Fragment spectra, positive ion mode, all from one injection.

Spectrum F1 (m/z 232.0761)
(232.076, 100) "C16H10NO+ precursor";(204.081, 10) "C15H10N+";(105.034, 11) "C7H5O+";(53.994, 3)
Call: C16H10NO+; most likely C16H9NO as [M+H]+. No structure assigned. RT = 6.5 min.
Possible structures for C16H9NO [M+H]+ (probability): O=C1C=Nc2cccc3cc4ccccc4c1c23 (0.08) | O=C1N=C2c3ccccc3C=Cc3cccc1c32 (0.06) | O=C1C=Cc2ccnc3c2c1cc1ccccc13 (0.05) | 2-(3-oxo-3-phenylprop-1-ynyl)benzonitrile, N#Cc1ccccc1C#CC(=O)c1ccccc1 (0.04) | other (0.77)

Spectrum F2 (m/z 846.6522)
(628.779, 8);(224.801, 7);(173.154, 21) "C10H21O2+";(132.854, 6);(117.091, 12) "C6H13O2+";(115.111, 9) "C7H15O+";(91.891, 7);(59.050, 100) "C3H7O+";(57.070, 9) "C4H9+"
Call: C43H92NO14+; most likely C43H88O14 as [M+NH4]+. No structure assigned. A better scan would help confirm this. RT = 6.6 min

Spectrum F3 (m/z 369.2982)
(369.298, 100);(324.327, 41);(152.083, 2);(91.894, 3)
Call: Composition C20H42NaO4+; not identified further. This ion alone may not settle the call. RT = 6.6 min

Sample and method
Organism or sample type: Homo sapiens
Mass spectrometer: Q Exactive
Study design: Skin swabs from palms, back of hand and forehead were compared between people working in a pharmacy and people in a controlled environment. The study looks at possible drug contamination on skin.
Material: skin swab
Title: Pharm vs Control Skin study
